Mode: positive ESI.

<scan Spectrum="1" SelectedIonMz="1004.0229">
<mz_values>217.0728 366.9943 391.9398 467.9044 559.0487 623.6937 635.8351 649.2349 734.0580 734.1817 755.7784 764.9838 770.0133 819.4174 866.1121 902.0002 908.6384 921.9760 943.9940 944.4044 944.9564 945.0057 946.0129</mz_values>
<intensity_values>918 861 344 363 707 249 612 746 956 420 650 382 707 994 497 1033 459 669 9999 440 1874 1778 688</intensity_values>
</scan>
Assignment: Precursor loses C3H9N to 944.9564, C2H4O2 to 943.9940. Formula: undetermined. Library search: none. Retention 2.1 min.

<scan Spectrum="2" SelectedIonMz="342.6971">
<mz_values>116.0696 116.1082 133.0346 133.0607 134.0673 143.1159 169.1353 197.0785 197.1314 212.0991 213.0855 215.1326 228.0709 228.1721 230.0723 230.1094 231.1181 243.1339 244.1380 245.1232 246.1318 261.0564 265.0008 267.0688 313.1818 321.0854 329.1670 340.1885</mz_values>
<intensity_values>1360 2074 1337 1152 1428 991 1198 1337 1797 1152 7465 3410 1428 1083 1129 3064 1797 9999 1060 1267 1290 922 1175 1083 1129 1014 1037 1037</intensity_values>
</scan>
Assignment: Low-mass fragments fit 116.1082 C6H14NO+, 116.0696 C5H10NO2+. Formula: undetermined. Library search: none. Retention 2.8 min.

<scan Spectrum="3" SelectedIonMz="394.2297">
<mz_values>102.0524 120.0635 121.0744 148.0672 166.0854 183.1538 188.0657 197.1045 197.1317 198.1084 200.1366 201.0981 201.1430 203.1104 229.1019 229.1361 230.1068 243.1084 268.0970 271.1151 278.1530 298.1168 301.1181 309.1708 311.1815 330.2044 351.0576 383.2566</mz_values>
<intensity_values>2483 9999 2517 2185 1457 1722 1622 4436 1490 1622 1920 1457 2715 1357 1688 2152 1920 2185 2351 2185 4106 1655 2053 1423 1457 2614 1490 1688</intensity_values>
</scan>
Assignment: Low-mass fragments fit 120.0635 C4H10NO3+. Formula: undetermined. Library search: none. Retention 2.8 min.

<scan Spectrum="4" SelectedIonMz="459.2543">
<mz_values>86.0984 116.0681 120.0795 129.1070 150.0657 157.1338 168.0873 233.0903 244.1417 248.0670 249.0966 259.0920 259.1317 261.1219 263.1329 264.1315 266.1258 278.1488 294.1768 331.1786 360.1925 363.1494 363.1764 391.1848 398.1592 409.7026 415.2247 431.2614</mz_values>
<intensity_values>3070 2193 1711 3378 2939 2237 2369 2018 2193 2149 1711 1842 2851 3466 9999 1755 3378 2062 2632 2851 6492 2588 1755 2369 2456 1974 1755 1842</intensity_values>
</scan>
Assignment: Tentative composition C24H35N4O5+. A better scan would help confirm this. (p = 0.61). Retention 2.9 min.
Peak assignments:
120.0795: C8H10N+
150.0657: C7H8N3O+
157.1338: C8H17N2O+
168.0873: C5H14NO5+
233.0903: C12H13N2O3+
244.1417: C14H18N3O+
249.0966: C11H13N4O3+
259.1317: C16H19O3+
261.1219: C14H17N2O3+ (C10H18N2O2 lost)
263.1329: C9H19N4O5+ (C15H16 lost)
264.1315: C13H18N3O3+ (C11H17NO2 lost)
266.1258: C16H16N3O+ (C8H19NO4 lost)
278.1488: C14H20N3O3+ (C10H15NO2 lost)
294.1768: C15H24N3O3+ (C9H11NO2 lost)
360.1925: C19H26N3O4+ (C5H9NO lost)
415.2247: C23H31N2O5+ (CH4N2 lost)
431.2614: C23H35N4O4+ (CO lost)

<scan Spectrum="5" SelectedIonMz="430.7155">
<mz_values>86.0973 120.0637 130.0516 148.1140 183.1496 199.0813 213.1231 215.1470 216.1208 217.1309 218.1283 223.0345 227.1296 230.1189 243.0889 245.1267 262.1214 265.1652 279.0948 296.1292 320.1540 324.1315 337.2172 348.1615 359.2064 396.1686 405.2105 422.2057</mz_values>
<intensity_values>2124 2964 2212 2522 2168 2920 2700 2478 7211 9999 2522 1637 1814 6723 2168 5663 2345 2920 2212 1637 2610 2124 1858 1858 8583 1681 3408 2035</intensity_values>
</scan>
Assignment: Low-mass fragments fit 120.0637 C4H10NO3+, 86.0973 C5H12N+. Formula: undetermined. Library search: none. Retention 3.0 min.

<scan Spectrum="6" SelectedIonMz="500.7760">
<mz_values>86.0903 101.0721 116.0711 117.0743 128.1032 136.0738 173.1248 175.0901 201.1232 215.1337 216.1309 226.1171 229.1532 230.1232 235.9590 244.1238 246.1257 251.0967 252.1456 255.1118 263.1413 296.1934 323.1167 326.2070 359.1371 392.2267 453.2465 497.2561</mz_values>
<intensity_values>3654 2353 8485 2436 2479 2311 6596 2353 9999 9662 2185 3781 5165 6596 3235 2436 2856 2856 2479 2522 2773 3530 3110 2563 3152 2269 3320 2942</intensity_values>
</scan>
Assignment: Low-mass fragments fit 116.0711 C5H10NO2+, 101.0721 C4H9N2O+. Formula: undetermined. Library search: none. Retention 3.3 min.

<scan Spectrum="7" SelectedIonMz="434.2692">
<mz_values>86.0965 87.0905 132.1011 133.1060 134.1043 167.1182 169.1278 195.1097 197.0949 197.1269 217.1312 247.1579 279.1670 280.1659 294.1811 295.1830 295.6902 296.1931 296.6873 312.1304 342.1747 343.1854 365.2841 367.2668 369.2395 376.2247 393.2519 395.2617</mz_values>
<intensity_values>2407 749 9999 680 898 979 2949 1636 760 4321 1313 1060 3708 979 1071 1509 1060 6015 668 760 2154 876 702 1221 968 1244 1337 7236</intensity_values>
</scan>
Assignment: Low-mass fragments fit 87.0905 C4H11N2+, 86.0965 C5H12N+. Formula: undetermined. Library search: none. Retention 3.9 min.

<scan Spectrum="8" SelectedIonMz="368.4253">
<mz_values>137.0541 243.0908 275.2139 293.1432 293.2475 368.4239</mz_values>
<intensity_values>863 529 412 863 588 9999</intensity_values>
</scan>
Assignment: Tentative composition C25H54N+. Retention 7.2 min.

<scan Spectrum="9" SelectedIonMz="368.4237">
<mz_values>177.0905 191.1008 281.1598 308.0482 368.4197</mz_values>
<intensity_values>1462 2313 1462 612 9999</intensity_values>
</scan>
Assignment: Tentative composition C25H54N+. Retention 8.3 min.

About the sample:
Organism: Staphylococcus aureus
Mass spectrometer: maXis
Study design: Staphylococcus aureus isolates were obtained from patients with atopic dermatitis, from lesional and nonlesional skin sites. Extracts were analysed by LC-MS/MS to profile the metabolites of the isolates.
Preparation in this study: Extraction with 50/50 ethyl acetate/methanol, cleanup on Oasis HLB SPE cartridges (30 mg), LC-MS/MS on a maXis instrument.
Run details: material: bacterial isolate extract; extract: ethyl acetate/methanol 50/50, SPE Oasis HLB; clinical group: atopic dermatitis
Project: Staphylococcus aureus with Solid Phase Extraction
